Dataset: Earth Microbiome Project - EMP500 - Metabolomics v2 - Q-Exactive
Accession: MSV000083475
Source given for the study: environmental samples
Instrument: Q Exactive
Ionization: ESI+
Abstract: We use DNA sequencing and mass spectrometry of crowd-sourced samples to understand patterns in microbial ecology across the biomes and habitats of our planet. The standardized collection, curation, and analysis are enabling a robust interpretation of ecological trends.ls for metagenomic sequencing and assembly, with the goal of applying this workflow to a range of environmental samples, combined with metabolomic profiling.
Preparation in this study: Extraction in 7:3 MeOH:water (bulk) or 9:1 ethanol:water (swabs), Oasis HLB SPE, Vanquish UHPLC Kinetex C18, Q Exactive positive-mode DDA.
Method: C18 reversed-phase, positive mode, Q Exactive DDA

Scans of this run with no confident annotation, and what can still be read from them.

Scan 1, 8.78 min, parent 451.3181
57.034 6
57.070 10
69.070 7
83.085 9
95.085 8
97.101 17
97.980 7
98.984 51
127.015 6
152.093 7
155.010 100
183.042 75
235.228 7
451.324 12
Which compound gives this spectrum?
Likely the lipid LPA O-20:1 (C23H47O6P, [M+H]+). Estimated probability 0.74.
Annotated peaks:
- 183.042 = C5H12O5P+
- 155.010 = C3H8O5P+
- 127.015 = C2H8O4P+
- 98.984 = H4O4P+
- 97.101 = C7H13+
- 95.085 = C7H11+
- 83.085 = C6H11+
- 69.070 = C5H9+
- 57.070 = C4H9+
- 57.034 = C3H5O+

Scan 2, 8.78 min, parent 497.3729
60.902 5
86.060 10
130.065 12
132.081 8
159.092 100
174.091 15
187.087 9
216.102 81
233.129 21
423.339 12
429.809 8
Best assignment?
Tentatively CCCCCCCCC=CCCCCCCCC(=O)NC(Cc1c[nH]c2ccccc12)C(=O)OCC or a related isomer (C31H48N2O3, [M+H]+). Likely class: Carboxylic acids and derivatives. Estimated probability 0.53.
Annotated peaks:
- 233.129 = C13H17N2O2+
- 216.102 = C13H14NO2+
- 187.087 = C11H11N2O+
- 174.091 = C11H12NO+
- 159.092 = C10H11N2+
- 132.081 = C9H10N+
- 130.065 = C9H8N+
- 86.060 = C4H8NO+
Chance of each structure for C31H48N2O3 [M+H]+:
- 0.42 CCCCCCCCC=CCCCCCCCC(=O)NC(Cc1c[nH]c2ccccc12)C(=O)OCC
- 0.58 other

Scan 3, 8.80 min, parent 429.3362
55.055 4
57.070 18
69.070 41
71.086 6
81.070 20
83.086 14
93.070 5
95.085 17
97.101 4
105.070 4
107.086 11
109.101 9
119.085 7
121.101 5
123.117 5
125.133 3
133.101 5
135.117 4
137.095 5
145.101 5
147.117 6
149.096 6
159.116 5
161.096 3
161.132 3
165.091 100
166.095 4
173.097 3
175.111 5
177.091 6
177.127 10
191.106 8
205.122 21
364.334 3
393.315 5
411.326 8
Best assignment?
The ion is C28H45O3+. A better scan would help confirm this. Estimated probability 0.98.
Annotated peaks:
- 411.326 = C28H43O2+ (loss of H2O)
- 393.315 = C28H41O+ (loss of 2 H2O)
- 205.122 = C13H17O2+
- 191.106 = C12H15O2+
- 177.127 = C12H17O+
- 177.091 = C11H13O2+
- 175.111 = C12H15O+
- 165.091 = C10H13O2+
- 159.116 = C12H15+
- 149.096 = C10H13O+
- 147.117 = C11H15+
- 145.101 = C11H13+
- 137.095 = C9H13O+
- 133.101 = C10H13+
- 123.117 = C9H15+
- 119.085 = C9H11+
- 109.101 = C8H13+
- 107.086 = C8H11+
- 95.085 = C7H11+
- 93.070 = C7H9+
- 83.086 = C6H11+
- 81.070 = C6H9+
- 71.086 = C5H11+
- 69.070 = C5H9+
- 57.070 = C4H9+
- 55.055 = C4H7+

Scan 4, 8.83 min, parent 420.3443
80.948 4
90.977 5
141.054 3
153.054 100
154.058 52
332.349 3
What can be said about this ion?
The ion is C24H47NNaO3+. Another ion of the same compound would help confirm this.

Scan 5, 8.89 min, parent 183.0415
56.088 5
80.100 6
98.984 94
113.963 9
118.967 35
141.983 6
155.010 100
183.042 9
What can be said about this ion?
Likely formula C5H11O5P ([M+H]+, ion C5H12O5P+). Estimated probability 0.82.
Annotated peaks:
- 183.042 = precursor
- 155.010 = C3H8O5P+ (loss of C2H4)
- 98.984 = H4O4P+ (loss of C5H8O)
Chance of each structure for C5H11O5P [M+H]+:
- 0.18 ethyl oxiran-2-ylmethyl hydrogen phosphate, CCOP(=O)(O)OCC1CO1
- 0.09 CCOP1(=O)OCC(CO)O1 (in silico)
- 0.03 CCOP1(=O)OCC(O)CO1 (in silico)
- 0.70 other

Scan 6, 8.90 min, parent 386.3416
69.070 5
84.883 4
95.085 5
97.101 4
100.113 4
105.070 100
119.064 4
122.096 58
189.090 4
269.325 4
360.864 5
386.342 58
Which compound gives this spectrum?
Tentatively the lipid FA 18:1 amide of phenethylamine (C26H43NO, [M+H]+). Estimated probability 0.53.
Annotated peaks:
- 386.342 = precursor
- 122.096 = C8H12N+
- 105.070 = C8H9+
- 97.101 = C7H13+
- 95.085 = C7H11+
- 69.070 = C5H9+

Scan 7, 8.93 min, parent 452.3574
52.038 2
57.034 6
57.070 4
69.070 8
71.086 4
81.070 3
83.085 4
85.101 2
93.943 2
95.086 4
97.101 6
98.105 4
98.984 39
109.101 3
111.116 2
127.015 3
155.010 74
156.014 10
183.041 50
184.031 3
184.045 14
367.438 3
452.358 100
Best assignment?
Low-mass fragments fit 97.101 C7H13+, 95.086 C7H11+, 83.085 C6H11+, 71.086 C5H11+, 69.070 C5H9+, 57.070 C4H9+, 57.034 C3H5O+.

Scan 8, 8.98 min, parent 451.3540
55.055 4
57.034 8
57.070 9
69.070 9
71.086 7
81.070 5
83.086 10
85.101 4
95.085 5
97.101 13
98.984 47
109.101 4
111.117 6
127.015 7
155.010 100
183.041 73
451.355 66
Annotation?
Likely formula C29H48O2 ([M+Na]+, ion C29H48NaO2+). Another ion of the same compound would help confirm this. Estimated probability 0.74.
Annotated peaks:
- 451.355 = precursor
- 183.041 = C10H8NaO2+
- 127.015 = C7H4NaO+
- 111.117 = C8H15+
- 97.101 = C7H13+
- 95.085 = C7H11+
- 83.086 = C6H11+
- 81.070 = C6H9+
- 71.086 = C5H11+
- 69.070 = C5H9+
- 57.070 = C4H9+
- 57.034 = C3H5O+
